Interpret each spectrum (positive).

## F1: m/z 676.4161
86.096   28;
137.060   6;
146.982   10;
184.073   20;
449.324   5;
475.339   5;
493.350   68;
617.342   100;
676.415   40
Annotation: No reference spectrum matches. Tentative formulas, best first: C32H64NNaO10P+, score 0.78; C36H58N3O9+, score 0.09. Top candidate: [M+Na]+ of C32H64NO10P. Under C32H64NNaO10P+: assigned ions: 617.342 C29H55NaO10P+, 493.350 C27H50NaO6+, 449.324 C25H46NaO5+, 146.982 C2H5NaO4P+, 137.060 C8H9O2+, 86.096 C5H12N+. Neutral losses: C3H9N to 617.342. Eluted at 298 s.

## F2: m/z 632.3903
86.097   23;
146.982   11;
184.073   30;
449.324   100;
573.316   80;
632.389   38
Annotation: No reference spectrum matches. Tentative formulas, best first: C30H60NNaO9P+, score 0.42. Neutral losses: C3H9N to 573.316. Fragments with one fitting formula: 86.097 C5H12N+. Eluted at 312 s.

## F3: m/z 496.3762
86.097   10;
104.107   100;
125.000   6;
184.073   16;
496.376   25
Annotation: Probably LPC O-17:0, C25H54NO6P, as [M+H]+. Confidence 0.80. Eluted at 313 s.
Peak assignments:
  86.097 C5H12N+
  104.107 C5H14NO+
  125.000 C2H6O4P+
  496.376 C25H55NO6P+ precursor

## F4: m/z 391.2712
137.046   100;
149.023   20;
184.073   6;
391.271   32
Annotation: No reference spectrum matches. Tentative formulas, best first: C21H35N4O3+, score 0.18. Fragments with one fitting formula: 137.046 C5H5N4O+. Eluted at 302 s.

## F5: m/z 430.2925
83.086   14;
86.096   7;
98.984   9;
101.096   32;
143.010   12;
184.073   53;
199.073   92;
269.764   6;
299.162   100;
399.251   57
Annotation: Best ion formula, uncertain: C19H45NO7P+. Confidence 0.61. Eluted at 313 s.
Peak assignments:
  83.086 C6H11+
  98.984 H4O4P+
  101.096 C6H13O+
  143.010 C2H8O5P+
  199.073 C6H16O5P+
  299.162 C12H28O6P+
  399.251 C18H40O7P+ loss of CH5N

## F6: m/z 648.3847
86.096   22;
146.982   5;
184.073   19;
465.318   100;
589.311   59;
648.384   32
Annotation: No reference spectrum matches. Tentative formulas, best first: C30H60NNaO10P+, score 0.40. Neutral losses: C3H9N to 589.311. Fragments with one fitting formula: 86.096 C5H12N+. Eluted at 299 s.

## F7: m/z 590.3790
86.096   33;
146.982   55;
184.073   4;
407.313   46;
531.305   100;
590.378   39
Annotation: Tentatively the lipid LPC 20:0;O or its isomer PC O-20:0;O (C28H58NO8P, [M+Na]+). Confidence 0.79. Eluted at 308 s.
Peak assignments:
  86.096 C5H12N+
  146.982 C2H5NaO4P+
  407.313 C23H44NaO4+
  531.305 C25H49NaO8P+ loss of C3H9N
  590.378 C28H58NNaO8P+ precursor

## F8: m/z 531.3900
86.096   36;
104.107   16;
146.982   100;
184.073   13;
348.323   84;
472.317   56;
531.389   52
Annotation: Ion C26H57N2NaO5P+, likely [M+Na]+ of C26H57N2O5P; structure open. Confidence 0.81. Eluted at 300 s.
Peak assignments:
  86.096 C5H12N+
  104.107 C5H14NO+
  146.982 C2H5NaO4P+
  348.323 C21H43NNaO+
  472.317 C23H48NNaO5P+ loss of C3H9N
  531.389 C26H57N2NaO5P+ precursor

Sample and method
Organism: Tunicata
MS platform: Q Exactive
Preparation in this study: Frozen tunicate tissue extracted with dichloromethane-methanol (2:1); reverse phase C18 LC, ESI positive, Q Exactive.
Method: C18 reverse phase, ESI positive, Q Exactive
Material: tunicate tissue
Extract: dichloromethane-methanol (2:1)
Strain: Polysyncraton millepore
Study: IIN OSU South African Tunicate samples curated
